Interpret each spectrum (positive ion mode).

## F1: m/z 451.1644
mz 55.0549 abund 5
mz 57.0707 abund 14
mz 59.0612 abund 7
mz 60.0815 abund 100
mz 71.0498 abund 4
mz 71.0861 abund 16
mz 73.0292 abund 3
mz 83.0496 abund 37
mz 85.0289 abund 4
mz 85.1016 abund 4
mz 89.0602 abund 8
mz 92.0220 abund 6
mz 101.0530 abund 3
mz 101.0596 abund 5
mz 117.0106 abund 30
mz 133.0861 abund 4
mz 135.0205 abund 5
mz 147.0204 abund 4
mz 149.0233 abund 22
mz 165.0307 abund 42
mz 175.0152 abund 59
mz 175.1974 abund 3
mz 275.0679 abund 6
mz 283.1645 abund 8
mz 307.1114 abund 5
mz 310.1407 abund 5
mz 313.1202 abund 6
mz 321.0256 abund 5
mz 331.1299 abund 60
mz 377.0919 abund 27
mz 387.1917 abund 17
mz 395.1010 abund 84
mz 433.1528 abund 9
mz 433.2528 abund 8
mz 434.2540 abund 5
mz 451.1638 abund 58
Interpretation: Fragments with one fitting formula: 101.0596 C5H9O2+, 89.0602 C4H9O2+, 83.0496 C5H7O+, 71.0861 C5H11+, 55.0549 C4H7+. No formula scored well. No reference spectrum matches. RT 227 s.

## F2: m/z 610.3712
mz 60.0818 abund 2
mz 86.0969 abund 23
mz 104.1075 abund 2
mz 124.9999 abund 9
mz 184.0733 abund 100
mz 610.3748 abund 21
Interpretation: Tentatively the lipid PC 21:1;O2 (C29H56NO10P, [M+H]+). RT 227 s.
Peaks:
- 86.0969 C5H12N+
- 124.9999 C2H6O4P+
- 184.0733 C5H15NO4P+
- 610.3748 precursor

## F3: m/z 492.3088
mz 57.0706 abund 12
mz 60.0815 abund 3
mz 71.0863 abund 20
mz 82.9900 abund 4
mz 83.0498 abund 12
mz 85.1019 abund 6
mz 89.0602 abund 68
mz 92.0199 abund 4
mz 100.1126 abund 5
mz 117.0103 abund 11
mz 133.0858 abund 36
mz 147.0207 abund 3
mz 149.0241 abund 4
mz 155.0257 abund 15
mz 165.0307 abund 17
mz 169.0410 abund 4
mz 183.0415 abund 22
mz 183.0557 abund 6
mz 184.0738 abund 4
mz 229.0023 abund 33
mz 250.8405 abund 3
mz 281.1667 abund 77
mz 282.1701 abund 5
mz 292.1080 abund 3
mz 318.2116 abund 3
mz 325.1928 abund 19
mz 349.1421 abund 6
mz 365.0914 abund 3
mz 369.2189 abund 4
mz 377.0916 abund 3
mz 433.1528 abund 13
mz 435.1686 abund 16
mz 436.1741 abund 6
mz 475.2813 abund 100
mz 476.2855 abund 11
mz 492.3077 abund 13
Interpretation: Fragments with one fitting formula: 100.1126 C6H14N+, 89.0602 C4H9O2+, 85.1019 C6H13+, 83.0498 C5H7O+, 57.0706 C4H9+. No formula scored well. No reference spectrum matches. RT 228 s.

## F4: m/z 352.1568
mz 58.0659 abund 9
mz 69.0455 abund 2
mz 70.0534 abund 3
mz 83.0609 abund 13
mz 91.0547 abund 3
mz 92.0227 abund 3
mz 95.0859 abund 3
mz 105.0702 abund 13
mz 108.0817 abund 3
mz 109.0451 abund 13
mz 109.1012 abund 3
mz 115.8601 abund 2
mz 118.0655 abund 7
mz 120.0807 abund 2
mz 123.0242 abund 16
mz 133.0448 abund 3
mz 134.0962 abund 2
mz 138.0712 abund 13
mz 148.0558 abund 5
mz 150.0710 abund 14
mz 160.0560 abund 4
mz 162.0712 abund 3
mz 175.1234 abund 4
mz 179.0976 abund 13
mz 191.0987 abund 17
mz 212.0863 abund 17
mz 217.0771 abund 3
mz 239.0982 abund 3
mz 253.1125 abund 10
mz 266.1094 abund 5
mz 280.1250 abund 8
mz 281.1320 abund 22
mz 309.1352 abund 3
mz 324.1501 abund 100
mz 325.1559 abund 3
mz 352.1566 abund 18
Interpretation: Fragments with one fitting formula: 118.0655 C8H8N+, 105.0702 C8H9+, 83.0609 C4H7N2+. No formula scored well. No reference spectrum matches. RT 228 s.

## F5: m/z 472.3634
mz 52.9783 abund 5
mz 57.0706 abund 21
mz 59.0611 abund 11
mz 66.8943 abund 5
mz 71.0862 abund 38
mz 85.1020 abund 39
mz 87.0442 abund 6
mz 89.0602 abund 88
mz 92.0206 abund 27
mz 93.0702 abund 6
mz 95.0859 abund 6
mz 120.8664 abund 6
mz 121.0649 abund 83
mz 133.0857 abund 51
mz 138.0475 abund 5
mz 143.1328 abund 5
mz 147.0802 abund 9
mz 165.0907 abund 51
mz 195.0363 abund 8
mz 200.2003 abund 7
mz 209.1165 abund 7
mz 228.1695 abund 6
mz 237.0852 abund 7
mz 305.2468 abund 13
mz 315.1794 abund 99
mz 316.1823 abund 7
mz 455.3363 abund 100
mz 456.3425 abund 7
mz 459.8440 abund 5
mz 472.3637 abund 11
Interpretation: C26H50NO6+; most likely C26H46O6 as [M+NH4]+. No structure assigned. RT 229 s.
Candidates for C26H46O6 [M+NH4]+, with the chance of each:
- CCCCCCCC(C)(C)c1ccc(OCCOCCOCCOCCOCCO)cc1 (in silico), p=0.07
- CCCCCCCCCCc1ccc(OCCOCCOCCOCCOCCO)cc1 (in silico), p=0.06
- none of these, p=0.87
Peaks:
- 57.0706 C4H9+
- 71.0862 C5H11+
- 85.1020 C6H13+
- 87.0442 C4H7O2+
- 93.0702 C7H9+
- 95.0859 C7H11+
- 121.0649 C8H9O+
- 147.0802 C10H11O+
- 165.0907 C10H13O2+
- 472.3637 precursor

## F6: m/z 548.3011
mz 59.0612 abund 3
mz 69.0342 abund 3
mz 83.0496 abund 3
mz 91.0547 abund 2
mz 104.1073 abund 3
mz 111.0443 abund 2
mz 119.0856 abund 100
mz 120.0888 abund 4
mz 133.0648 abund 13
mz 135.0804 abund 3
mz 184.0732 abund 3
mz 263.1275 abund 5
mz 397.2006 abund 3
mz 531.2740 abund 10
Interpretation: Ion formula probably C33H42NO6+. RT 229 s.
Peaks:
- 119.0856 C9H11+
- 133.0648 C9H9O+

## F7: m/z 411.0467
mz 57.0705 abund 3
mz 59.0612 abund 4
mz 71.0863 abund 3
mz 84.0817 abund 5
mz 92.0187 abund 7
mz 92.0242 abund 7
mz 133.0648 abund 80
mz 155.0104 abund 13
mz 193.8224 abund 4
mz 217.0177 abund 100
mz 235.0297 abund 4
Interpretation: Fragments with one fitting formula: 133.0648 C9H9O+, 92.0242 C4H2N3+. No formula scored well. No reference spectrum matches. RT 230 s.

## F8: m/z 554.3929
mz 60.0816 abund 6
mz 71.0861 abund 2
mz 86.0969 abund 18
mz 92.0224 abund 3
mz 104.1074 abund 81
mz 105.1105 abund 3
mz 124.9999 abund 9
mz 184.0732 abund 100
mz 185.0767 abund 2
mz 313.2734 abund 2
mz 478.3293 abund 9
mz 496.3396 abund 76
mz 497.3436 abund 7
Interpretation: C26H57N3O7P+; most likely C26H53N2O7P as [M+NH4]+. No structure assigned. RT 230 s.
Peaks:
- 60.0816 C3H10N+
- 86.0969 C5H12N+
- 104.1074 C5H14NO+
- 124.9999 C2H6O4P+
- 478.3293 C24H49NO6P+

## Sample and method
Mass spectrometer: Q-Exactive MS
Study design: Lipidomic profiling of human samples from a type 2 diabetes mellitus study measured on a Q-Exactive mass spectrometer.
Run type: pooled QC
Title: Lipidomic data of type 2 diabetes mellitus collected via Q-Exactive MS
Keywords: metabolomics
MassIVE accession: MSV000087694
